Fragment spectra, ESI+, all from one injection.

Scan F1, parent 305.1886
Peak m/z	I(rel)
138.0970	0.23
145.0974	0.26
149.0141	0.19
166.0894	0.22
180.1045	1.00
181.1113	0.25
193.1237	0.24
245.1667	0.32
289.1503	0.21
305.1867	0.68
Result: Ion formula probably C17H25N2O3+. This scan alone may not settle the call. Much of the strong signal is not assigned to this ion. Retention time: 3.5 min.

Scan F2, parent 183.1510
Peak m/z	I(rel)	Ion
85.0629	0.05
131.9770	0.05
141.9615	0.11
156.1397	1.00	C9H18NO+ loss of HCN
157.1369	0.03
159.0769	0.03
159.1160	0.03
159.9753	0.06
177.9859	0.03
183.1499	0.79	precursor
Result: Likely formula C10H18N2O ([M+H]+, ion C10H19N2O+). This scan alone may not settle the call. Retention time: 3.5 min.

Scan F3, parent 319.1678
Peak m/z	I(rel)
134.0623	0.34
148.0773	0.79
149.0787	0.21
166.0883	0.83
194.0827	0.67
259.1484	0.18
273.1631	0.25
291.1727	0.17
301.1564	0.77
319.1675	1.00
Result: The ion is C17H23N2O4+. This scan alone may not settle the call. Retention time: 3.7 min.

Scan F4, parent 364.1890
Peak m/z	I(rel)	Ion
110.0624	0.36
159.1158	0.27	C12H15+
193.1307	0.46
246.1151	0.27
309.2083	0.30
329.2067	0.43
336.1611	0.30
336.1955	0.56
362.2476	0.33
364.1877	1.00	precursor
Result: Ion formula probably C18H26N3O5+. This scan alone may not settle the call. Retention time: 3.6 min.

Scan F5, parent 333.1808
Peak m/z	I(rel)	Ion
147.0609	0.10
170.1158	0.10
216.1841	0.09
236.1296	0.44	C13H18NO3+ loss of C3H8NNaO
245.9196	0.11
313.0813	0.11
315.1964	0.13
331.2145	0.11
331.2624	0.12
333.1780	1.00	precursor
Result: Ion formula probably C16H26N2NaO4+. This scan alone may not settle the call. Retention time: 3.7 min.

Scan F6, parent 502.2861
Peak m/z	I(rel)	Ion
86.0951	0.14	C5H12N+
126.0207	0.20	C2H8NO3S+
161.1366	0.12	C9H21S+
270.1783	0.12
281.2258	0.17
323.2426	0.29
341.2476	0.14
448.2567	0.14
466.2622	1.00	C25H40NO5S+ loss of 2 H2O
484.2735	0.19	C25H42NO6S+ loss of H2O
Result: Ion formula probably C25H44NO7S+. Likely class: Steroids and steroid derivatives. Retention time: 3.5 min.
Ranked candidates for C25H43NO7S [M+H]+: CC(CC(=O)NCCS(=O)(=O)O)C1CCC2C3C(O)CC4CC(O)CCC4(C)C3CC(O)C12C 0.19; CC12CCC(O)CC1CC(O)C1C2CC(O)C2(C)C(CCCC(=O)NCCS(=O)(=O)O)CCC12 0.04; something else 0.77

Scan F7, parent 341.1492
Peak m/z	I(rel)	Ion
161.0931	0.12
168.1393	0.12	C10H18NO+
195.0957	0.12
217.0696	0.38
223.0287	0.13
237.0878	0.15
278.0392	0.12
283.0760	0.12
317.0777	0.21
341.1507	1.00	precursor
Result: Likely formula C17H22N2O4 ([M+Na]+, ion C17H22N2NaO4+). Another ion of the same compound would help confirm this. Retention time: 3.7 min.

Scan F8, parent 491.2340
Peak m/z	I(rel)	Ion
145.0648	0.29	C10H9O+
165.1274	0.16	C11H17O+
201.1053	0.17	C9H17N2OS+
217.1340	0.42	C13H17N2O+
229.1055	0.27
229.1566	0.22
376.1713	0.39
416.2626	0.16
489.7087	0.18
491.2368	1.00	precursor
Result: Ion formula probably C24H35N4O5S+. This scan alone may not settle the call. Retention time: 3.5 min.
Ranked candidates for C24H34N4O5S [M+H]+: CSCCC(N)C(=O)N1CCCC1C(=O)NC(Cc1ccccc1)C(=O)N1CCCC1C(=O)O (in silico) 0.08; CSCCC(NC(=O)C1CCCN1)C(=O)NC(Cc1ccccc1)C(=O)N1CCCC1C(=O)O (in silico) 0.03; something else 0.89

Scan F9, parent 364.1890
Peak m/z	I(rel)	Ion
183.0773	0.16	C8H11N2O3+
221.1340	0.18	C17H17+
223.1460	0.17
239.1379	0.26	C12H19N2O3+
309.2048	0.12
329.2165	0.11
336.1944	0.90	C17H26N3O4+ loss of CO
337.2039	0.13
347.2272	0.14
364.1888	1.00	precursor
Result: Ion formula probably C18H26N3O5+. This scan alone may not settle the call. Retention time: 3.6 min.

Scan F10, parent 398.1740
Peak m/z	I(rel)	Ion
158.0602	0.15	C10H8NO+
171.1216	0.12
213.1278	0.17	C15H17O+
227.1197	0.91	C14H15N2O+
228.1270	0.18
255.1135	1.00	C15H15N2O2+
256.1164	0.08
283.1097	0.20
379.8444	0.08
398.1721	0.54	precursor
Result: Likely formula C21H23N3O5 ([M+H]+, ion C21H24N3O5+). Likely class: Carboxylic acids and derivatives. This scan alone may not settle the call. Retention time: 3.6 min.

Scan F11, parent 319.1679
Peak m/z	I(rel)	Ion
135.0693	0.19
148.0772	1.00	C9H10NO+
149.0804	0.17
166.0872	0.88	C9H12NO2+
176.0766	0.13
194.0822	0.72	C10H12NO3+
273.1602	0.14	C16H21N2O2+ loss of CH2O2
274.1573	0.13
291.1739	0.22
301.1565	0.42	C17H21N2O3+ loss of H2O
Result: Likely formula C17H22N2O4 ([M+H]+, ion C17H23N2O4+). This scan alone may not settle the call. Retention time: 3.6 min.
Ranked candidates for C17H22N2O4 [M+H]+: CCc1c(Cc2[nH]c(C(=O)O)c(C)c2CC)[nH]c(C(=O)O)c1C 0.11; something else 0.89

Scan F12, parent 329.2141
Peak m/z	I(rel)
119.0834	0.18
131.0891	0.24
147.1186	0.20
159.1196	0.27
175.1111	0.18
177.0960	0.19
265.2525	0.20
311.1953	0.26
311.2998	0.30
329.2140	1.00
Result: Ion formula probably C21H29O3+. This scan alone may not settle the call. Much of the strong signal is not assigned to this ion. Retention time: 3.6 min.

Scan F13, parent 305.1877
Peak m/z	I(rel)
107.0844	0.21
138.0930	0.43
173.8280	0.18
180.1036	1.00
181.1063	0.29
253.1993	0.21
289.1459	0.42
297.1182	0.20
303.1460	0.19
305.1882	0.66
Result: Ion formula probably C17H25N2O3+. This scan alone may not settle the call. Retention time: 3.5 min.

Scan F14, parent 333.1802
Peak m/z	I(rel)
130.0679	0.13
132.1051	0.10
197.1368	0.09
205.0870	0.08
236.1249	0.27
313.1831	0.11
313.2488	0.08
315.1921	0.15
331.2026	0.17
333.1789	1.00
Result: Ion formula probably C16H26N2NaO4+. This scan alone may not settle the call. Retention time: 3.6 min.

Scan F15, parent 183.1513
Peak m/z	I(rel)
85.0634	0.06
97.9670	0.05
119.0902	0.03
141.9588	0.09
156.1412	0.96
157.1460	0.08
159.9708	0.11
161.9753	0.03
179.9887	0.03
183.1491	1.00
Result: The ion is C10H19N2O+. This scan alone may not settle the call. Much of the strong signal is not assigned to this ion. Retention time: 3.5 min.

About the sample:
Organism or sample type: Mus musculus
Mass spectrometer: maXis
Extract: ethanol-water (9:1)
Treatment: high-fat diet
Time: 6 months
Strain: C57Bl/6
Method: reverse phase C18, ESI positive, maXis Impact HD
Antibiotics: none
Material: feces
Health: NASH, obese, no b or t cells
Project: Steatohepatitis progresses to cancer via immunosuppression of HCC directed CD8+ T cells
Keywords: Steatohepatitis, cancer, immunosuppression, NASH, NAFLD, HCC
